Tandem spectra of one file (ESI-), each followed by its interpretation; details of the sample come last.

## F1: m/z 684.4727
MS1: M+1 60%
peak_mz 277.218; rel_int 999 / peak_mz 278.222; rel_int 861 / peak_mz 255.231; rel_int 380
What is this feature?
The ion is C38H68O8P-. What was isolated is the M+1 isotope of that ion. Retention time: 667 s. Collision energy 30.

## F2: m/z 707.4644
peak_mz 277.217; rel_int 999; ion C18H29O2- / peak_mz 279.233; rel_int 686; ion C18H31O2-
What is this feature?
Ion C40H68O8P-, likely [M-H]- of C40H69O8P; structure open. Confidence 0.98. Retention time: 667 s. Collision energy 30.
Ranked candidates for C40H69O8P [M-H]-: CCCCCC=CCC=CCC=CCCCCC(=O)OCC(COP(=O)(O)OC)OC(=O)CCCCCCCC=CCC=CCCCCC (in silico), p=0.16 | other, p=0.84

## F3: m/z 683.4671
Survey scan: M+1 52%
peak_mz 277.217; rel_int 999; ion C18H29O2- / peak_mz 255.232; rel_int 746; ion C16H31O2-
Annotation?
Ion C38H68O8P-, likely [M-H]- of C38H69O8P; structure open. Class: Glycerophospholipids. Confidence 0.98. Retention time: 674 s. Collision energy 30.
Ranked candidates for C38H69O8P [M-H]-: CCCCCC=CCC=CCC=CCCCCC(=O)OC(COC(=O)CCCCCCCCCCCCCCC)COP(=O)(O)OC (in silico), p=0.10 | CCC=CCC=CCC=CCCCCCCCC(=O)OCC(COP(=O)(O)OC)OC(=O)CCCCCCCCCCCCCCC (in silico), p=0.07 | other, p=0.83

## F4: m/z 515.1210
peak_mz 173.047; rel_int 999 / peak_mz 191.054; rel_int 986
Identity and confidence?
The ion is C25H23O12-. A better scan would help confirm this. Retention time: 677 s. Collision energy 30.

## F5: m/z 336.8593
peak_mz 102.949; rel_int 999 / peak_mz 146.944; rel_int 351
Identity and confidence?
Reads as inorganic or metal-containing ion. A better scan would help confirm this. Confidence 0.78. Retention time: 695 s. Collision energy 30.

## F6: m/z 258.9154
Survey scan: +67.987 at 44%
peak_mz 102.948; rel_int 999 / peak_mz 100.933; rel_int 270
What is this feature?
Reads as inorganic or metal-containing ion. A better scan would help confirm this. Confidence 0.78. Retention time: 697 s. Collision energy 30.

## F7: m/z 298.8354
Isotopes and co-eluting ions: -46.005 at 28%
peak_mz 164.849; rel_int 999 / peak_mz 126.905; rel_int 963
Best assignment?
Reads as inorganic or metal-containing ion. A better scan would help confirm this. Confidence 0.78. Retention time: 698 s. Collision energy 30.

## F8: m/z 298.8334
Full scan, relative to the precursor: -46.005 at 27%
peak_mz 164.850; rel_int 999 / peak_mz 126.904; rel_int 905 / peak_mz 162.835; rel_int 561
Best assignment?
Reads as inorganic or metal-containing ion. Confidence 0.80. Retention time: 700 s. Collision energy 30.

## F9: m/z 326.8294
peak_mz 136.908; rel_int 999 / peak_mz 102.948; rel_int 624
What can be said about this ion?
Reads as inorganic or metal-containing ion. A better scan would help confirm this. Confidence 0.78. Retention time: 700 s. Collision energy 30.

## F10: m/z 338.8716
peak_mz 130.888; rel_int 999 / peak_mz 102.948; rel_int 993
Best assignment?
Reads as inorganic or metal-containing ion. A better scan would help confirm this. Confidence 0.78. Retention time: 700 s. Collision energy 30.

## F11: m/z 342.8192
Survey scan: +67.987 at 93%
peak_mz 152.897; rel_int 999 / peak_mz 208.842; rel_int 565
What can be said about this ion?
Reads as inorganic or metal-containing ion. A better scan would help confirm this. Confidence 0.78. Retention time: 700 s. Collision energy 30.

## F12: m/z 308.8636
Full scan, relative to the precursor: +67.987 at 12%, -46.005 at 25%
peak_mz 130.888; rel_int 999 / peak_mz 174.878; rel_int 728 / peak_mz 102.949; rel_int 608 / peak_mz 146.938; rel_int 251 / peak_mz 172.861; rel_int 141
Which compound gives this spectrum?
Reads as inorganic or metal-containing ion. Confidence 0.80. Retention time: 705 s. Collision energy 30.

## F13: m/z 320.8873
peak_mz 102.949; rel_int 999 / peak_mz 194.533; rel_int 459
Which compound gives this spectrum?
Reads as inorganic or metal-containing ion. A better scan would help confirm this. Confidence 0.78. Retention time: 707 s. Collision energy 30.

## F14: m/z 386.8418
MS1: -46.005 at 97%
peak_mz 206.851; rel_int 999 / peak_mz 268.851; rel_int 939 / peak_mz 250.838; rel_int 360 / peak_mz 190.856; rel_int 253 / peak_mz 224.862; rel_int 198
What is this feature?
Reads as inorganic or metal-containing ion. Confidence 0.80. Retention time: 707 s. Collision energy 30.

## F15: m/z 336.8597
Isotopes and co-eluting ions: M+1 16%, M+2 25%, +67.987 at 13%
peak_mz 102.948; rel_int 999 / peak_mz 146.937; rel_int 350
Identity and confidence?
Reads as inorganic or metal-containing ion. Confidence 0.80. Retention time: 707 s. Collision energy 30.

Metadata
Organism or sample type: Ipomoea batatas
MS platform: Shimadzu LCMS-9030
Strain: Bellevue
Material: leaves
Extract: 80% methanol
Method: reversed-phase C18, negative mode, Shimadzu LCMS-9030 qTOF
Run details: number: 4; chromatography: Reversed phase; Shim pack Velox C18 (100 x 2.1 mm, 2.7 um)
Title: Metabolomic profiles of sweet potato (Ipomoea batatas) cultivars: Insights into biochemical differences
